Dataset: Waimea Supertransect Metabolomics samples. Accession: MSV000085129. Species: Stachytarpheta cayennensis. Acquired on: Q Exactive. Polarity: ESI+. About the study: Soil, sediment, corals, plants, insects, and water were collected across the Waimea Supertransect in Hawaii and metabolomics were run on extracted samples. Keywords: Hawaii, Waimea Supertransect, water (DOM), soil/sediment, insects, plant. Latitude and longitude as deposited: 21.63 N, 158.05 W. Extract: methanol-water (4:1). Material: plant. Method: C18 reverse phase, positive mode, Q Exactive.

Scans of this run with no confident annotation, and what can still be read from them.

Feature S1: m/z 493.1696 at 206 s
m/z=163.0754 | intensity=100 | ion=C10H11O2+
m/z=151.0391 | intensity=31 | ion=C8H7O3+
m/z=195.0650 | intensity=12 | ion=C10H11O4+
m/z=119.0855 | intensity=7 | ion=C9H11+
m/z=333.1289 | intensity=5
m/z=135.0805 | intensity=5 | ion=C9H11O+
m/z=169.0503 | intensity=5 | ion=C8H9O4+
m/z=91.0548 | intensity=4 | ion=C7H7+
m/z=493.1661 | intensity=4 | ion=C24H29O11+ precursor
m/z=273.1076 | intensity=3
Which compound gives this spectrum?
Tentative composition C24H29O11+. Estimated probability 0.55.

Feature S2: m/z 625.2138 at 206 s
m/z=163.0753 | intensity=100 | ion=C10H11O2+
m/z=163.0391 | intensity=44 | ion=C9H7O3+
m/z=151.0387 | intensity=35 | ion=C8H7O3+
m/z=195.0652 | intensity=16 | ion=C10H11O4+
m/z=625.2178 | intensity=9 | ion=C29H37O15+ precursor
m/z=91.0550 | intensity=9 | ion=C7H7+
m/z=181.0500 | intensity=8 | ion=C9H9O4+
m/z=269.1173 | intensity=7 | ion=C17H17O3+
m/z=135.0807 | intensity=6 | ion=C9H11O+
m/z=327.6798 | intensity=5
Annotation?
Tentative composition C29H37O15+. Another ion of the same compound would help confirm this. Estimated probability 0.72.

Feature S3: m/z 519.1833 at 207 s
m/z=135.1168 | intensity=100 | ion=C10H15+
m/z=193.1587 | intensity=83 | ion=C13H21O+
m/z=175.1480 | intensity=62 | ion=C13H19+
m/z=211.1692 | intensity=58 | ion=C13H23O2+
m/z=109.1015 | intensity=53 | ion=C8H13+
m/z=119.0857 | intensity=44 | ion=C9H11+
m/z=133.1012 | intensity=17 | ion=C10H13+
m/z=519.1861 | intensity=14 | ion=C24H32NaO11+ precursor
m/z=95.0859 | intensity=13 | ion=C7H11+
m/z=121.1013 | intensity=10 | ion=C9H13+
Best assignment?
Ion C24H32NaO11+, likely [M+Na]+ of C24H32O11; structure open. A better scan would help confirm this. Estimated probability 0.89.

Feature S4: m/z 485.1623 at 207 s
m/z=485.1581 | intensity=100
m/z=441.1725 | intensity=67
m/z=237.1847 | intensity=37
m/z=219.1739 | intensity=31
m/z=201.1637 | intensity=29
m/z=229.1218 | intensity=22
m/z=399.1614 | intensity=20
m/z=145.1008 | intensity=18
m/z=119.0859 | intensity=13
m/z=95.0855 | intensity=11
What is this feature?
Losses from the precursor: CO2 to 441.1725. Small ions: 119.0859 C9H11+, 95.0855 C7H11+.

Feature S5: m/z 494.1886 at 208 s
m/z=211.0965 | intensity=100 | ion=C11H15O4+
m/z=165.0910 | intensity=38 | ion=C10H13O2+
m/z=193.0859 | intensity=19 | ion=C11H13O3+
m/z=105.0702 | intensity=16 | ion=C8H9+
m/z=195.0652 | intensity=14 | ion=C10H11O4+
m/z=196.0686 | intensity=10
m/z=133.0649 | intensity=9 | ion=C9H9O+
m/z=125.0598 | intensity=9 | ion=C7H9O2+
m/z=197.0806 | intensity=4
m/z=151.0753 | intensity=4
Which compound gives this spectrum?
Ion C20H32NO13+, likely [M+NH4]+ of C20H28O13; structure open. Estimated probability 0.84.

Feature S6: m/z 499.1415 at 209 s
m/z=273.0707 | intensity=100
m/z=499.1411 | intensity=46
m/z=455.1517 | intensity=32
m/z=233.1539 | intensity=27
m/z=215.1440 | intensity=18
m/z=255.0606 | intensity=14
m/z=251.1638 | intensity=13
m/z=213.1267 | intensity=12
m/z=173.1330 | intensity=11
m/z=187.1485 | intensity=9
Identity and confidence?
The ion is C20H28NaO13+. A better scan would help confirm this.

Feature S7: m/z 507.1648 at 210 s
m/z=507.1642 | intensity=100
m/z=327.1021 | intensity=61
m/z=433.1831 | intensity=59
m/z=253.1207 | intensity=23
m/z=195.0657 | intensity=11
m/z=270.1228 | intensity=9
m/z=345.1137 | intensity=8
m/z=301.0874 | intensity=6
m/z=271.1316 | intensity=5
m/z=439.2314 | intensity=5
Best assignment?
Losses from the precursor: C6H10O5 to 345.1137, C6H12O6 to 327.1021.

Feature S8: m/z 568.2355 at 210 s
m/z=175.0754 | intensity=100 | ion=C11H11O2+
m/z=167.0704 | intensity=67 | ion=C9H11O3+
m/z=193.0860 | intensity=62 | ion=C11H13O3+
m/z=161.0595 | intensity=20 | ion=C10H9O2+
m/z=341.1365 | intensity=19
m/z=353.1381 | intensity=12
m/z=187.0759 | intensity=12 | ion=C12H11O2+
m/z=281.1176 | intensity=9 | ion=C18H17O3+
m/z=105.0703 | intensity=9 | ion=C8H9+
m/z=321.1139 | intensity=9
Best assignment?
Tentatively COc1cc(C2Oc3c(OC)cc(C=CCO)cc3C2COC2OC(CO)C(O)C(O)C2O)cc(OC)c1O or a related isomer (C27H34O12, [M+NH4]+). Class: 2-arylbenzofuran flavonoids. Estimated probability 0.52.

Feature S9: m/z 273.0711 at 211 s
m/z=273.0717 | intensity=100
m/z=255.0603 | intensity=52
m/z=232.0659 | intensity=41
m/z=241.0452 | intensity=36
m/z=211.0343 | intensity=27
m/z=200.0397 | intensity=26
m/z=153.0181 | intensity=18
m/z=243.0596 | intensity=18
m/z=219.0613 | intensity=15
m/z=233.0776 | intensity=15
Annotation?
Losses from the precursor: H2O to 255.0603, CH4O to 241.0452.

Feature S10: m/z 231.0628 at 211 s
m/z=199.0365 | intensity=100 | ion=C10H8NaO3+ loss of CH4O
m/z=213.1274 | intensity=67
m/z=231.0629 | intensity=63 | ion=C11H12NaO4+ precursor
m/z=213.0521 | intensity=33 | ion=C11H10NaO3+ loss of H2O
m/z=201.1275 | intensity=29
m/z=185.1323 | intensity=17
m/z=203.0680 | intensity=16 | ion=C10H12NaO3+ loss of CO
m/z=198.1040 | intensity=15
m/z=187.1115 | intensity=10
m/z=170.1088 | intensity=10
What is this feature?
Ion C11H12NaO4+, likely [M+Na]+ of C11H12O4; structure open. Estimated probability 0.85.

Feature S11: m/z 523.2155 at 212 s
m/z=523.2152 | intensity=100 | ion=C24H36NaO11+ precursor
m/z=289.0527 | intensity=46 | ion=C9H14NaO9+
m/z=181.0496 | intensity=21 | ion=C9H9O4+
m/z=182.0531 | intensity=14
m/z=479.2253 | intensity=14 | ion=C23H36NaO9+ loss of CO2
m/z=245.0630 | intensity=9 | ion=C8H14NaO7+
m/z=287.0368 | intensity=9
m/z=271.0418 | intensity=5
m/z=505.2032 | intensity=4
m/z=150.0768 | intensity=4
Which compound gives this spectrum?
Ion C24H36NaO11+, likely [M+Na]+ of C24H36O11; structure open. Estimated probability 0.86.

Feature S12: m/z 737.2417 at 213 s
m/z=737.2411 | intensity=100 | ion=C36H42NaO15+ precursor
m/z=217.0469 | intensity=24 | ion=C10H10NaO4+
m/z=361.0887 | intensity=14
m/z=181.0498 | intensity=6 | ion=C9H9O4+
m/z=173.0580 | intensity=5 | ion=C9H10NaO2+
m/z=259.0585 | intensity=5 | ion=C12H12NaO5+
m/z=289.0696 | intensity=5 | ion=C13H14NaO6+
m/z=345.0948 | intensity=4 | ion=C16H18NaO7+
m/z=485.1445 | intensity=4
m/z=182.0539 | intensity=3
Which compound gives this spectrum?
Ion C36H42NaO15+, likely [M+Na]+ of C36H42O15; structure open. Class: Lignan glycosides. Estimated probability 0.84.

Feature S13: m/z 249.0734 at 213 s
m/z=231.0627 | intensity=100 | ion=C11H12NaO4+ loss of H2O
m/z=199.0365 | intensity=61
m/z=189.1274 | intensity=19
m/z=249.0733 | intensity=17 | ion=C11H14NaO5+ precursor
m/z=213.0521 | intensity=12
m/z=203.0678 | intensity=12 | ion=C10H12NaO3+ loss of CH2O2
m/z=213.1279 | intensity=9
m/z=231.1377 | intensity=8
m/z=201.1275 | intensity=5
m/z=174.1041 | intensity=5
Best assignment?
[M+Na]+ of C11H14O5; best candidate, uncertain: Genipin, COC(=O)C1=COC(O)C2C(CO)=CCC12. Estimated probability 0.59.
Ranked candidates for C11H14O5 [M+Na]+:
- 0.59 Genipin, COC(=O)C1=COC(O)C2C(CO)=CCC12
- 0.05 COC(=O)C1=C2CCC(C)=C2C(O)OC1O
- 0.36 none of these

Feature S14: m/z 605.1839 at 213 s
m/z=605.1825 | intensity=100 | ion=C27H34NaO14+ precursor
m/z=379.0980 | intensity=24
m/z=195.0653 | intensity=16 | ion=C10H11O4+
m/z=181.0498 | intensity=14 | ion=C9H9O4+
m/z=361.0904 | intensity=10 | ion=C16H18NaO8+
m/z=217.0466 | intensity=7 | ion=C10H10NaO4+
m/z=466.6901 | intensity=6
m/z=175.9555 | intensity=5
m/z=87.0893 | intensity=4
What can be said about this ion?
Ion C27H34NaO14+, likely [M+Na]+ of C27H34O14; structure open. Estimated probability 0.93.

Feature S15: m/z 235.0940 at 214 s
m/z=235.0940 | intensity=100 | ion=C11H16NaO4+ precursor
m/z=217.1587 | intensity=14
m/z=199.1481 | intensity=11
m/z=173.1326 | intensity=10
m/z=159.1169 | intensity=9
m/z=107.0859 | intensity=9 | ion=C8H11+
m/z=157.1013 | intensity=8
m/z=119.0857 | intensity=8 | ion=C9H11+
m/z=105.0704 | intensity=8 | ion=C8H9+
m/z=133.1011 | intensity=7 | ion=C10H13+
Annotation?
Ion C11H16NaO4+, likely [M+Na]+ of C11H16O4; structure open. Estimated probability 0.81.
